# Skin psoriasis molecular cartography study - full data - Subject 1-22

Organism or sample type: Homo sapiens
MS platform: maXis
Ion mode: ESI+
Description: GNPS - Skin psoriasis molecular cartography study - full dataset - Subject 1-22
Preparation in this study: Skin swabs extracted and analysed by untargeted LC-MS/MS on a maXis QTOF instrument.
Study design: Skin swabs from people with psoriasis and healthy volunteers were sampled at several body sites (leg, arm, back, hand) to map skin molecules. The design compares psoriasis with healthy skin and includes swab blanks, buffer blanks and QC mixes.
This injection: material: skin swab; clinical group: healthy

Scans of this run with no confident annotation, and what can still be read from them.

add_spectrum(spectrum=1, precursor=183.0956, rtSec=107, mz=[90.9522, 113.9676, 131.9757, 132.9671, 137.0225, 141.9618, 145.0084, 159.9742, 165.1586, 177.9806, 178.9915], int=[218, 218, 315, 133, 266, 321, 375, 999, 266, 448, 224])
Likely inorganic or metal-containing ion. A better scan would help confirm this.

add_spectrum(spectrum=2, precursor=204.1586, rtSec=156, mz=[111.1159, 118.1236, 141.0959, 180.0120, 186.1479, 187.1011, 199.9877, 204.1593], int=[116, 520, 116, 157, 252, 157, 136, 999], assignment=["C8H15+ loss of C2H7NO3", "C6H16NO+ loss of C4H6O2", "", "", "C10H20NO2+ loss of H2O", "", "", "precursor"])
C10H22NO3+; most likely C10H21NO3 as [M+H]+. No structure assigned.

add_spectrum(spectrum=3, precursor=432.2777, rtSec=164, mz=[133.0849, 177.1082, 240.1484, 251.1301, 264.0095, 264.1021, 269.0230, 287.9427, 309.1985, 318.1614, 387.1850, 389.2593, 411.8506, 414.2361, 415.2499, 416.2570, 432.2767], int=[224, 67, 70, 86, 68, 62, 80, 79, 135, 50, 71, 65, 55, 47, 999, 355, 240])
Best ion formula, uncertain: C18H42NO10+. A better scan would help confirm this.

add_spectrum(spectrum=4, precursor=345.1302, rtSec=172, mz=[127.0720, 165.0659, 168.0507, 170.1156, 179.0838, 179.1394, 197.0585, 207.0863, 211.0757, 212.0747, 221.0892, 225.0912, 226.0891, 245.0961, 253.0843, 261.0945, 263.0949, 263.1191, 267.1055, 273.0893, 275.1646, 285.1164, 285.2302, 291.1065, 309.0724, 309.1103, 310.1177, 327.1139], int=[121, 131, 63, 133, 72, 97, 95, 89, 999, 260, 91, 231, 108, 161, 171, 63, 74, 180, 99, 83, 93, 93, 133, 375, 102, 404, 290, 165], assignment=["", "", "", "", "", "", "C13H9O2+ loss of C6H12O4", "C8H15O6+ loss of C11H6", "C14H11O2+ loss of C5H10O4", "", "", "C15H13O2+ loss of C4H8O4", "", "C18H13O+ loss of CH8O5", "C16H13O3+ loss of C3H8O3", "", "", "", "", "C19H13O2+ loss of H8O4", "", "", "", "", "", "C19H17O4+ loss of 2 H2O", "C19H18O4+•", ""])
C19H21O6+; most likely C19H20O6 as [M+H]+. No structure assigned. A better scan would help confirm this.
Candidates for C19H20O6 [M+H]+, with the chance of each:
  carpinontriol B, O=C1CCc2ccc(O)c(c2)-c2cc(ccc2O)CC(O)C(O)C1O 9%
  Carpinontriol A, O=C1CC(O)C(O)Cc2ccc(O)c(c2)-c2cc(ccc2O)CC1O 8%
  O=C1CC(O)Cc2ccc(O)c(c2)-c2cc(ccc2O)CC(O)C1O 3%
  none of these 80%

add_spectrum(spectrum=5, precursor=345.1348, rtSec=173, mz=[168.0851, 181.0625, 183.0740, 185.0671, 202.0706, 204.0894, 211.0762, 212.0728, 223.0753, 225.0939, 226.0910, 231.1749, 245.1272, 247.0770, 250.9909, 253.0899, 260.1922, 263.1035, 264.1161, 273.0903, 281.1169, 291.1004, 292.0988, 309.1121, 310.1087, 317.0497, 327.1155, 343.1060], int=[83, 107, 88, 99, 90, 105, 999, 129, 191, 312, 105, 103, 147, 162, 119, 118, 110, 237, 83, 99, 97, 134, 94, 470, 119, 84, 228, 97], assignment=["", "", "", "", "", "", "C14H11O2+ loss of C5H10O4", "", "C15H11O2+ loss of C4H10O4", "", "", "", "", "C17H11O2+ loss of C2H10O4", "", "", "", "", "", "C19H13O2+ loss of H8O4", "C18H17O3+ loss of CH2O2 + H2O", "C19H15O3+ loss of 3 H2O", "", "C19H17O4+ loss of 2 H2O", "", "", "", ""])
Best ion formula, uncertain: C19H21O6+. A better scan would help confirm this.

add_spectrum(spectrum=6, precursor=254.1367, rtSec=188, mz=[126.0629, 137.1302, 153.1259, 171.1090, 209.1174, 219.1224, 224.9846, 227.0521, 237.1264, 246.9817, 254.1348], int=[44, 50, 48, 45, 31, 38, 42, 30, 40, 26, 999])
Best ion formula, uncertain: C11H21NNaO4+. A better scan would help confirm this.

add_spectrum(spectrum=7, precursor=232.1554, rtSec=190, mz=[88.0381, 115.0397, 118.1213, 127.0586, 169.0839, 171.0824, 176.0625, 185.7825, 186.1443, 194.9833, 197.1161, 197.1920, 200.1286, 200.9259, 201.1319, 209.0689, 215.1180, 232.1546], int=[65, 69, 254, 46, 65, 60, 61, 27, 41, 40, 52, 65, 735, 39, 122, 53, 42, 999], assignment=["C3H6NO2+ loss of C8H16O2", "C5H7O3+ loss of C6H15NO", "C6H16NO+ loss of C5H6O3", "", "", "", "", "", "", "", "C11H17O3+ loss of H2O + NH3", "", "C10H18NO3+ loss of CH4O", "", "", "", "", "precursor"])
The ion is C11H22NO4+. A better scan would help confirm this.

add_spectrum(spectrum=8, precursor=327.1215, rtSec=193, mz=[121.1041, 170.0702, 181.0870, 183.0787, 192.0592, 195.0722, 199.0733, 211.0713, 212.0744, 223.0680, 224.0772, 225.0930, 227.0831, 231.0778, 248.1006, 259.0758, 263.0991, 265.1873, 269.0147, 273.0892, 281.1229, 291.1015, 291.1975, 293.1131, 309.1131, 310.1173, 311.1261, 321.0728], int=[88, 85, 71, 82, 102, 79, 242, 278, 89, 106, 68, 93, 85, 73, 87, 71, 170, 74, 73, 153, 78, 731, 79, 80, 999, 271, 333, 82], assignment=["", "", "C10H13O3+ loss of C9H6O2", "", "", "", "", "", "", "", "", "", "", "", "", "C18H11O2+ loss of CH8O3", "", "", "", "C19H13O2+ loss of 3 H2O", "", "C19H15O3+ loss of 2 H2O", "", "", "C19H17O4+ loss of H2O", "", "", ""])
C19H19O5+; most likely C19H18O5 as [M+H]+. No structure assigned.

add_spectrum(spectrum=9, precursor=202.1431, rtSec=196, mz=[101.0584, 116.9702, 138.9601, 170.1164, 171.1151, 188.0670, 202.1423], int=[123, 134, 105, 999, 143, 123, 287], assignment=["C5H9O2+ loss of C5H11NO", "", "", "C9H16NO2+ loss of CH4O", "", "", "precursor"])
C10H20NO3+; most likely C10H19NO3 as [M+H]+. No structure assigned.

add_spectrum(spectrum=10, precursor=246.1700, rtSec=203, mz=[100.1127, 101.0600, 118.1225, 129.0525, 173.0905, 186.1509, 187.1518, 205.1352, 214.1445, 215.1480, 228.1590, 246.1697], int=[112, 58, 84, 114, 21, 80, 15, 17, 443, 65, 61, 999], assignment=["C6H14N+ loss of C6H10O4", "C5H9O2+ loss of C7H15NO2", "C6H16NO+ loss of C6H8O3", "", "", "", "", "", "C11H20NO3+ loss of CH4O", "", "C12H22NO3+ loss of H2O", "precursor"])
Best ion formula, uncertain: C12H24NO4+. A better scan would help confirm this.

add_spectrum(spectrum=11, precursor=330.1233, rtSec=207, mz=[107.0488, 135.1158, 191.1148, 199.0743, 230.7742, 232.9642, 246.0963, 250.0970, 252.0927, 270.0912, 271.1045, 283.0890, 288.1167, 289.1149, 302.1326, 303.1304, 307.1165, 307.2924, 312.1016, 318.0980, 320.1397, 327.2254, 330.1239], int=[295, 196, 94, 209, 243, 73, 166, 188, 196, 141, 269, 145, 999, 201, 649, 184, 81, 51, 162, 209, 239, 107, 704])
Ranked ion formulas (unconfirmed): C19H21ClNO2+, score 0.14.

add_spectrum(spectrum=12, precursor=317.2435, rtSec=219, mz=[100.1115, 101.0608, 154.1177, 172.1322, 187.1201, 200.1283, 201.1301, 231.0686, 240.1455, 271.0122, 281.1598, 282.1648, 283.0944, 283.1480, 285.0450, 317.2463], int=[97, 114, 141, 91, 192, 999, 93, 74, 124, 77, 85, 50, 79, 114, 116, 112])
Low-mass fragments fit 101.0608 C5H9O2+, 100.1115 C6H14N+. Ranked ion formulas (unconfirmed): C16H33N2O4+, score 0.36.

add_spectrum(spectrum=13, precursor=228.1594, rtSec=219, mz=[100.1129, 118.1194, 128.1143, 133.1033, 145.9523, 155.0707, 163.9396, 200.1645, 201.1714, 210.1549, 221.1062, 228.1597], int=[255, 50, 35, 47, 35, 43, 26, 116, 34, 32, 26, 999], assignment=["C6H14N+ loss of C6H8O3", "", "", "", "", "C8H11O3+ loss of C4H11N", "", "C11H22NO2+ loss of CO", "", "", "", "precursor"])
C12H22NO3+; most likely C12H21NO3 as [M+H]+. No structure assigned. A better scan would help confirm this.
Candidates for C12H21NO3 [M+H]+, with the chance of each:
  3-butan-2-yl-4-methyl-6-propan-2-ylmorpholine-2,5-dione, CCC(C)C1C(=O)OC(C(C)C)C(=O)N1C 7%
  3-butyl-4-methyl-6-propan-2-ylmorpholine-2,5-dione, CCCCC1C(=O)OC(C(C)C)C(=O)N1C 3%
  CC(C)CC1C(=O)OC(C(C)C)C(=O)N1C 3%
  none of these 87%

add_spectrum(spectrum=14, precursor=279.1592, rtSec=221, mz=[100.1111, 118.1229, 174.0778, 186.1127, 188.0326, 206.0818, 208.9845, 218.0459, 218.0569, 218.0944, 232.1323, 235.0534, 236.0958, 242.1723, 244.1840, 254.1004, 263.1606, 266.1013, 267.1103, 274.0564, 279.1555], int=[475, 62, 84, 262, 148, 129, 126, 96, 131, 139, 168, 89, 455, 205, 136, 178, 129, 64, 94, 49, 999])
Low-mass fragments fit 118.1229 C6H16NO+, 100.1111 C6H14N+.

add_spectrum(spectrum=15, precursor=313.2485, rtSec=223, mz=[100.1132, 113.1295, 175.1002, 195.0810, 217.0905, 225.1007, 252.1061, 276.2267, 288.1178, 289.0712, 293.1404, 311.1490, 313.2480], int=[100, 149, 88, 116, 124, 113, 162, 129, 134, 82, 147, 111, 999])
The ion is C17H33N2O3+. Another ion of the same compound would help confirm this.
